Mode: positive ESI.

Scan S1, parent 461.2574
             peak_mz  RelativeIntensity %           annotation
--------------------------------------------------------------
              84.080                    3
              86.095                    4            C5H12N+
              89.058                    8            C4H9O2+
             110.068                    3
             120.078                    5
             126.089                    5           C7H12NO+
             130.084                    6
             133.083                   11
             139.049                    4
             150.056                    4
             156.076                    8         C6H10N3O2+
             157.060                    9          C6H9N2O3+
             166.086                    3
             168.072                    3
             168.099                    3
             177.109                    3
             180.100                  100         C10H14NO2+
             181.103                   11
             305.184                    3
             414.300                    3
             416.279                    3
             458.287                    3
Identity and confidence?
Best ion formula, uncertain: C20H37N4O8+. This spectrum alone may not be enough to confirm it. Observed at 3.4 min.
Possible structures for C20H36N4O8 [M+H]+ (probability): 7% CC(C)CC(NC(=O)C(NC(=O)C(CCC(=O)O)NC(=O)C(N)C(C)O)C(C)C)C(=O)O (in silico); 3% CCC(C)C(NC(=O)C(NC(=O)C(CCC(=O)O)NC(=O)C(N)C(C)O)C(C)C)C(=O)O (in silico); 90% not listed

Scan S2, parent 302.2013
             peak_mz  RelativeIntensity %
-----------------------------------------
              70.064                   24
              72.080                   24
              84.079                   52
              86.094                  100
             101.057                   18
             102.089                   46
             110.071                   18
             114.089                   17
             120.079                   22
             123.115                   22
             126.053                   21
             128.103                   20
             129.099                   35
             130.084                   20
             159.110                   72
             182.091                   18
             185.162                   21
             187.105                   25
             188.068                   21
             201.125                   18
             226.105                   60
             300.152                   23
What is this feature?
Fragments with one fitting formula: 86.094 C5H12N+, 84.079 C5H10N+, 72.080 C4H10N+, 70.064 C4H8N+. Often a marker: 86.094 (leucine or isoleucine immonium), 84.079 (lysine or pipecolate immonium), 70.064 (proline immonium); isomers are possible. No confident formula. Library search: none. Observed at 0.8 min.

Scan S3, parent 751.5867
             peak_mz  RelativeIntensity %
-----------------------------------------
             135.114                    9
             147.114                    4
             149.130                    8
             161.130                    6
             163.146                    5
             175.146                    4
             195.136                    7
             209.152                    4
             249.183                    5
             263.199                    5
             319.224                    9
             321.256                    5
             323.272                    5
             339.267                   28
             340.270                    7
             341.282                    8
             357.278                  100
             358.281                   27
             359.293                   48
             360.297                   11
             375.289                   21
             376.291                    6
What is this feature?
Best ion formula, uncertain: C48H79O6+. Observed at 5.9 min.

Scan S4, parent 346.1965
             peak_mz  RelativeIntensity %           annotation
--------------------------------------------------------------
              72.080                   32            C4H10N+
              84.079                   17            C5H10N+
              86.095                  100            C5H12N+
             102.053                   23
             110.069                   23            C5H8N3+
             116.069                   23          C5H10NO2+
             120.079                   30
             129.101                   28          C6H13N2O+
             136.075                   27           C8H10NO+
             138.091                   21           C8H12NO+
             141.101                   21          C7H13N2O+
             155.117                   21          C8H15N2O+
             156.100                   21          C8H14NO2+
             166.085                   17          C9H12NO2+
             171.075                   16         C7H11N2O3+
             182.123                   20
             183.112                   31         C9H15N2O2+
             185.164                   37         C10H21N2O+
             200.136                   31
             201.121                   54         C9H17N2O3+
             285.137                   17
             344.185                   16
What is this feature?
Best ion formula, uncertain: C15H28N3O6+. A better scan would help confirm this. Observed at 0.6 min.
Possible structures for C15H27N3O6 [M+H]+ (probability): 11% Leu-Asp-Val, CC(C)CC(N)C(=O)NC(CC(=O)O)C(=O)NC(C(=O)O)C(C)C; 9% Asp-Ile-Val, CCC(C)C(NC(=O)C(N)CC(=O)O)C(=O)NC(C(=O)O)C(C)C; 4% Asp-Leu-Val, CC(C)CC(NC(=O)C(N)CC(=O)O)C(=O)NC(C(=O)O)C(C)C; 4% Leu-Val-Asp, CC(C)CC(N)C(=O)NC(C(=O)NC(CC(=O)O)C(=O)O)C(C)C; 72% not listed

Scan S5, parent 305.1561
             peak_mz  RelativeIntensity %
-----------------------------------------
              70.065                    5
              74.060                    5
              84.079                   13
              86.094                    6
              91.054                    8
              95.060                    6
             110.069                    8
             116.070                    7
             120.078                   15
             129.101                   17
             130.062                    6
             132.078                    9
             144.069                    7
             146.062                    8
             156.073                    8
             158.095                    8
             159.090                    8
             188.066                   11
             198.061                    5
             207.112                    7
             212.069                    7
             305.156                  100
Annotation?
Fragments with one fitting formula: 116.070 C5H10NO2+, 95.060 C5H7N2+, 91.054 C7H7+, 84.079 C5H10N+, 74.060 C3H8NO+, 70.065 C4H8N+. Often a marker: 91.054 (benzyl or tropylium), 84.079 (lysine or pipecolate immonium), 70.065 (proline immonium); isomers are possible. Tentative formulas, best first: C10H21N6O5+ 0.08. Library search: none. Observed at 1.8 min.

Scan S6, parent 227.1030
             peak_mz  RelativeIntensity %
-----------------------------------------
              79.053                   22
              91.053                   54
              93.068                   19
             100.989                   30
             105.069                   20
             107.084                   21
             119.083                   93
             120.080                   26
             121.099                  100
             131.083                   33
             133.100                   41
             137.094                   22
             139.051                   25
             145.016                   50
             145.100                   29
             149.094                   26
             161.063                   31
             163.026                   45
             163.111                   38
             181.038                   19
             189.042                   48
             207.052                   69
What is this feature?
Fragments with one fitting formula: 163.111 C11H15O+, 145.100 C11H13+, 133.100 C10H13+, 107.084 C8H11+, 105.069 C8H9+, 91.053 C7H7+, 79.053 C6H7+. Often a marker: 91.053 (benzyl or tropylium); isomers are possible. No confident formula. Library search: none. Observed at 2.8 min.

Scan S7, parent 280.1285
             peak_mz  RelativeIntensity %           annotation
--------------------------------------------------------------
              70.065                   17             C4H8N+
              84.043                   13            C4H6NO+
              84.080                   21            C5H10N+
              86.097                   16            C5H12N+
             110.070                   12            C5H8N3+
             118.064                   13             C8H8N+
             119.059                   31            C7H7N2+
             120.077                   28
             129.099                   24
             134.058                   13            C8H8NO+
             147.089                   16           C9H11N2+
             149.069                  100           C8H9N2O+
             150.053                   17           C8H8NO2+
             150.070                   12
             152.068                   17
             154.082                   24
             165.063                   87          C8H9N2O2+
             235.142                   33
             236.139                   24
             262.142                   13
             263.138                   22
             280.127                   35 C13H18N3O4+ precursor
What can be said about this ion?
Best ion formula, uncertain: C13H18N3O4+. A better scan would help confirm this. Observed at 2.2 min.
Possible structures for C13H17N3O4 [M+H]+ (probability): 10% Cc1ncc(CO)c(C=NN2CCCC2C(=O)O)c1O (in silico); 90% not listed

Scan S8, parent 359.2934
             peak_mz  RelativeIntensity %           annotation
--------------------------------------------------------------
              81.069                   23              C6H9+
              93.068                   35              C7H9+
              95.083                   50             C7H11+
             107.083                   58             C8H11+
             109.099                   38             C8H13+
             119.083                   13             C9H11+
             121.098                   49
             123.116                   22             C9H15+
             133.099                   19            C10H13+
             135.114                  100            C10H15+
             147.116                   23            C11H15+
             149.131                   80            C11H17+
             151.108                   16
             161.129                   19
             163.145                   45            C12H19+
             177.127                   16
             177.162                   17            C13H21+
             189.161                   15            C14H21+
             195.136                   23          C12H19O2+
             203.176                   17            C15H23+
             263.200                   19
             359.293                   40 C24H39O2+ precursor
Identity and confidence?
Tentatively Lithocholic acid, CC(CCC(=O)O)C1CCC2C3CCC4CC(O)CCC4(C)C3CCC12C (C24H40O3, [M+H-H2O]+). Class: Steroids and steroid derivatives. Observed at 5.7 min.
Possible structures for C24H40O3 [M+H-H2O]+ (probability): 60% Lithocholic acid, CC(CCC(=O)O)C1CCC2C3CCC4CC(O)CCC4(C)C3CCC12C; 4% CC(CCC(=O)O)C1CCC2C3CCC4CCCC(O)C4(C)C3CCC12C; 3% 7alpha-Hydroxy-5beta-cholan-24-oic Acid, CC(CCC(=O)O)C1CCC2C3C(O)CC4CCCCC4(C)C3CCC12C; 33% not listed

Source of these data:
Organism: Homo sapiens
MS platform: maXis
Material: homogenized human fecal material
Method: positive polarity, maXis Q-TOF
Study: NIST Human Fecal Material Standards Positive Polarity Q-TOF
Tags: Fecal, Stool, Omnivore Fecal Material, Vegan Fecal Material
